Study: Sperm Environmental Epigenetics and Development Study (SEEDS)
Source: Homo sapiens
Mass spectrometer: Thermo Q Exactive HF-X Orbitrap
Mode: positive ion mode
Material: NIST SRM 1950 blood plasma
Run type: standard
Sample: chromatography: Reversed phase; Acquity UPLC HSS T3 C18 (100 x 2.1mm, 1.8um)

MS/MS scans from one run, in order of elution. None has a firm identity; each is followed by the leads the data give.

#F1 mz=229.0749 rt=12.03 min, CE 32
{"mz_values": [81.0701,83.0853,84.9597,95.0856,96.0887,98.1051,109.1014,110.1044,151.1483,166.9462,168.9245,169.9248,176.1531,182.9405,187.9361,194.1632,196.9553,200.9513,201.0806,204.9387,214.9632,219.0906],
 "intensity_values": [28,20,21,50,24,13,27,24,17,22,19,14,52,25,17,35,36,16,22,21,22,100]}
Small ions: 109.1014 C8H13+, 95.0856 C7H11+, 83.0853 C6H11+, 81.0701 C6H9+. No confident formula. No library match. The spectrum may be mixed.

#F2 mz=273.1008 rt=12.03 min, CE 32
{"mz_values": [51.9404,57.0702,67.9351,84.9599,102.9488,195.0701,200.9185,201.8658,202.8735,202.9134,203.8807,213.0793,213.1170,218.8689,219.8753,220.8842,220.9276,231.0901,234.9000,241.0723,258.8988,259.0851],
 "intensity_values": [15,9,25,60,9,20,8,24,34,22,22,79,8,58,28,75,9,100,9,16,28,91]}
Losses from the precursor: C2H2O to 231.0901, C2H4O2 to 213.0793. Small ions: 57.0702 C4H9+. No confident formula. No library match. The spectrum may be mixed.

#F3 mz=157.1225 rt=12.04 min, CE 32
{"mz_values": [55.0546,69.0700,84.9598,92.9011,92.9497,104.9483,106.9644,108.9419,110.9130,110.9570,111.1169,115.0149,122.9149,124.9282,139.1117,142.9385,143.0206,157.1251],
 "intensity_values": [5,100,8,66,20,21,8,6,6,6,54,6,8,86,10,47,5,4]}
C9H17O2+; most likely C9H16O2 as [M+H]+. No structure assigned. Some main peaks are unassigned, so the spectrum may be mixed. The spectrum may be mixed.

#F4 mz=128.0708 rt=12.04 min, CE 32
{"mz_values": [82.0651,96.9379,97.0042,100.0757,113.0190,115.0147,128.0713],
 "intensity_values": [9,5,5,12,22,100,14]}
The ion is C6H10NO2+. A better scan would help confirm this. Some main peaks are unassigned, so the spectrum may be mixed. The spectrum may be mixed.

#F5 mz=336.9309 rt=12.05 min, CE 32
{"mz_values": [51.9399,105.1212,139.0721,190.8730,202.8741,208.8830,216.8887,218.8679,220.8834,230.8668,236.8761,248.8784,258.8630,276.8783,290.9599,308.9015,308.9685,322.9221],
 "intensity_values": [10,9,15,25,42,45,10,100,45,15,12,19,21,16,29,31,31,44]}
Reads as inorganic or metal-containing ion. The spectrum may be mixed.

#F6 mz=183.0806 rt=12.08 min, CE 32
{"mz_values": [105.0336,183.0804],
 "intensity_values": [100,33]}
Likely Benzophenone, O=C(c1ccccc1)c1ccccc1 (C13H10O, [M+H]+).
Ranked candidates for C13H10O [M+H]+: Benzophenone, O=C(c1ccccc1)c1ccccc1: 82%; 1-phenylhepta-3,5-diyn-1-one, CC#CC#CCC(=O)c1ccccc1: 4%; something else: 14%
Peak assignments: 105.0336 C7H5O+ benzoyl; 183.0804 C13H11O+ (precursor)

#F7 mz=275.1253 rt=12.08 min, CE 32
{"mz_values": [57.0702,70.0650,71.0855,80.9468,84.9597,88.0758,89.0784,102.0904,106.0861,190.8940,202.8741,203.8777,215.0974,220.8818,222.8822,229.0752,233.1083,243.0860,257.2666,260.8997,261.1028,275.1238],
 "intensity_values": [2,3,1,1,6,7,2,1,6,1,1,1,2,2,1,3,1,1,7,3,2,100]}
Small ions: 106.0861 C4H12NO2+, 88.0758 C4H10NO+, 71.0855 C5H11+, 70.0650 C4H8N+, 57.0702 C4H9+. Often a marker: 70.0650 (proline immonium); isomers are possible. No confident formula. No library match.

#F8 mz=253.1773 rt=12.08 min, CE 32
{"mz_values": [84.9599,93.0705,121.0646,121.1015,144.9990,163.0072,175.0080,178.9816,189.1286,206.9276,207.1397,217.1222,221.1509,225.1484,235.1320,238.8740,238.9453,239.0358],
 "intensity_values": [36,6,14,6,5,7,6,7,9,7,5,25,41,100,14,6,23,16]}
Losses from the precursor: CH4O to 221.1509. No confident formula. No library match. The spectrum may be mixed.

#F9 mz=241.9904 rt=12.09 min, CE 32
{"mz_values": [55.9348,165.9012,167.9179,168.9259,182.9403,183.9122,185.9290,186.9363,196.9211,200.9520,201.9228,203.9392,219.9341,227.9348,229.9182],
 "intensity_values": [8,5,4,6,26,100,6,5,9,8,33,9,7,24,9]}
Reads as inorganic or metal-containing ion. The spectrum may be mixed.

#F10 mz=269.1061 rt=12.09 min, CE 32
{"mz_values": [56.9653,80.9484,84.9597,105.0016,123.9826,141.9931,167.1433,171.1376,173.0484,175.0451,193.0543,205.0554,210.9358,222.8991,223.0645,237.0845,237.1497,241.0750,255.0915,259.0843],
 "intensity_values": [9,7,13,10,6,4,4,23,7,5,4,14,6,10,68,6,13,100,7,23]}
Likely calcium adduct ion: CaC12H21O4+. The spectrum may be mixed.

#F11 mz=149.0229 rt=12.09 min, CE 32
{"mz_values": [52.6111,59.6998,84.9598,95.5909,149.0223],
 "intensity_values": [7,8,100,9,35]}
The ion is C8H5O3+. May be an in-source fragment. Some main peaks are unassigned, so the spectrum may be mixed. The spectrum may be mixed.

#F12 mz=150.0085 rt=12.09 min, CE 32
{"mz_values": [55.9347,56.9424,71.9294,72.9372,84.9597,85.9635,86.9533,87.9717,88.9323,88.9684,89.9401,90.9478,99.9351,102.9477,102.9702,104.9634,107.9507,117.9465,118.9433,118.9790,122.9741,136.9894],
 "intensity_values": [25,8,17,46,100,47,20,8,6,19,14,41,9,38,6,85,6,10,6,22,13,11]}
Reads as inorganic or metal-containing ion. The spectrum may be mixed.

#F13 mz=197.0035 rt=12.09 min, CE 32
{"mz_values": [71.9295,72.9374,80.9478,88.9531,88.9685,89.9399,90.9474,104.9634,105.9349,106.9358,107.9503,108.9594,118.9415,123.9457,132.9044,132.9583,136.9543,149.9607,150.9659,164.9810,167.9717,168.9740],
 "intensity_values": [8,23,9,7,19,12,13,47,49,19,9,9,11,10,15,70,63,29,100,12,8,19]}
Reads as inorganic or metal-containing ion. The spectrum may be mixed.

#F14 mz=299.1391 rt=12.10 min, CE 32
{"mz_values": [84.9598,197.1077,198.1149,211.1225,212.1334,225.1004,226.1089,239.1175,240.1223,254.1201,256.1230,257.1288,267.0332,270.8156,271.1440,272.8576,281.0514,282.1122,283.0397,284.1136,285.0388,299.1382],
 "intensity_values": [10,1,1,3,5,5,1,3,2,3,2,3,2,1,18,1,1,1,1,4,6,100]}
Tentative composition C17H19N2O3+.

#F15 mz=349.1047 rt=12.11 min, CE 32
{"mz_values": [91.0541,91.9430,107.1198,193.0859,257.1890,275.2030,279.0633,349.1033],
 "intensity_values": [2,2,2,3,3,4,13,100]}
Tentative composition C19H18NaO5+. A better scan would help confirm this. The spectrum may be mixed.
Ranked candidates for C19H18O5 [M+Na]+: Cc1ccc(C=C2Oc3c(ccc(OC(=O)C(C)C)c3C)C2=O)o1: 13%; Cc1cc2oc(-c3ccco3)c(OC(=O)C(C)C)c(=O)c2cc1C: 3%; COc1ccc2c(c1)c(=O)oc1c(C)c(OC(C)C(C)=O)ccc12: 3%; Cc1c(-c2cc3ccccc3o2)oc(=O)c(C)c1OC(=O)C(C)C: 3%; something else: 78%
Peak assignments: 91.0541 C7H7+; 193.0859 C11H13O3+ (C8H5NaO2 lost); 279.0633 C15H12NaO4+ (C4H6O lost); 349.1033 C19H18NaO5+ (precursor)
